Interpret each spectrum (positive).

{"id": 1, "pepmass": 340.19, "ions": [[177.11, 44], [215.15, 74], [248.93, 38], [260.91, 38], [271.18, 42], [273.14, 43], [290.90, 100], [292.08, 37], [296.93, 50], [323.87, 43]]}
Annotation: Tentative composition C16H26N3O5+. The call may need more than this one scan. Elutes at 67 s.

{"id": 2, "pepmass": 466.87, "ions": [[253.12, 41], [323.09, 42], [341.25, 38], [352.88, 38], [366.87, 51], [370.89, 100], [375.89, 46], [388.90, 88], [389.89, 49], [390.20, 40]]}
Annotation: Likely inorganic or metal-containing ion. Elutes at 121 s.

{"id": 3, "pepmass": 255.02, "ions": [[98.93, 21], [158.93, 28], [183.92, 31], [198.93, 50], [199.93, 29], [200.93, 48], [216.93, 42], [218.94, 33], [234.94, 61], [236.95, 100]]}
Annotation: Likely inorganic or metal-containing ion. Elutes at 140 s.

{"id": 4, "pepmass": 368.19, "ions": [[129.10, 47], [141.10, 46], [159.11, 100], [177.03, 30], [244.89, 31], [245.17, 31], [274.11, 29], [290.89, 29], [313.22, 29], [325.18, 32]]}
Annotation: Tentative composition C17H26N3O6+. The call may need more than this one scan. Elutes at 147 s.

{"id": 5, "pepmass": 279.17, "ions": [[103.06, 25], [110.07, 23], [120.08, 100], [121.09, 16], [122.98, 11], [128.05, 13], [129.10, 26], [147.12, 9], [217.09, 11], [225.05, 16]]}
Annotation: Tentative composition C15H23N2O3+. This scan alone may not settle the call. Elutes at 179 s.

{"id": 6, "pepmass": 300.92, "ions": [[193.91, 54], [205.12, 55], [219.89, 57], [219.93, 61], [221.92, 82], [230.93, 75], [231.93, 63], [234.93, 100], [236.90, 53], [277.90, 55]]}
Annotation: Likely inorganic or metal-containing ion. Elutes at 319 s.

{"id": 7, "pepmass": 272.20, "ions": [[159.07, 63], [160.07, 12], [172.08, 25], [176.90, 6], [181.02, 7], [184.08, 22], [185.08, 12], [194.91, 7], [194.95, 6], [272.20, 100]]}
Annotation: Tentative composition C18H26NO+. The call may need more than this one scan. Elutes at 352 s.

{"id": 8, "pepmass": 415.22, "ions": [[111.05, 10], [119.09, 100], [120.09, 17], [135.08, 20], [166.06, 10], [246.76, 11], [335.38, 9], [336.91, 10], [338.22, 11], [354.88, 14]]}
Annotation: Tentative composition C24H31O6+. This scan alone may not settle the call. Elutes at 362 s.

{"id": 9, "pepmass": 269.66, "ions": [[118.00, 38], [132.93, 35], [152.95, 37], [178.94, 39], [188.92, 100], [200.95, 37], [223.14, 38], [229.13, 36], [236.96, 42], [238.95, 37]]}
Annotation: Likely inorganic or metal-containing ion. Elutes at 387 s.

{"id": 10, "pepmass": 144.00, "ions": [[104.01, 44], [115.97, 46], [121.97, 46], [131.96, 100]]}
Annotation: Likely inorganic or metal-containing ion. Elutes at 439 s.

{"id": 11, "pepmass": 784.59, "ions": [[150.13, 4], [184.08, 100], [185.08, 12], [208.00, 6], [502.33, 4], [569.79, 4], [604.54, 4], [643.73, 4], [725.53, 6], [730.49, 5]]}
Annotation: Likely formula C44H82NO8P ([M+H]+, ion C44H83NO8P+). Elutes at 485 s.

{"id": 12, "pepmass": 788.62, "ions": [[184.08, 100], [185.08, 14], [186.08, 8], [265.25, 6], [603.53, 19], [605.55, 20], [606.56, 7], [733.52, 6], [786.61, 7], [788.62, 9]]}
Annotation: Likely formula C44H86NO8P ([M+H]+, ion C44H87NO8P+). Elutes at 509 s.

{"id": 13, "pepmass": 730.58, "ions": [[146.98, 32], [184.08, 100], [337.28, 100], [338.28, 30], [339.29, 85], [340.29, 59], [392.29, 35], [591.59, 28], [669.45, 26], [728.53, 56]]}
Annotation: Tentative composition C41H81NO7P+. Elutes at 512 s.

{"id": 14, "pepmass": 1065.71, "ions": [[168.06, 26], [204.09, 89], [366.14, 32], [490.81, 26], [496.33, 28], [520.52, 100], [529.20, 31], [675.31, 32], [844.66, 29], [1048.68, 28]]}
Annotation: Tentative composition C54H101N2O18+. Elutes at 540 s.

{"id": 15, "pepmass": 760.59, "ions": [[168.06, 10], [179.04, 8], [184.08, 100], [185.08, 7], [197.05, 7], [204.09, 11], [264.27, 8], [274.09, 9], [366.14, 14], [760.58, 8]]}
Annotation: Likely formula C42H82NO8P ([M+H]+, ion C42H83NO8P+). Likely class: Glycerophospholipids. Elutes at 543 s.

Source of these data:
Sample origin: Homo sapiens
Instrument: maXis
Clinical group: cystic fibrosis
Extract: ethyl acetate then methanol
Material: sputum
Method: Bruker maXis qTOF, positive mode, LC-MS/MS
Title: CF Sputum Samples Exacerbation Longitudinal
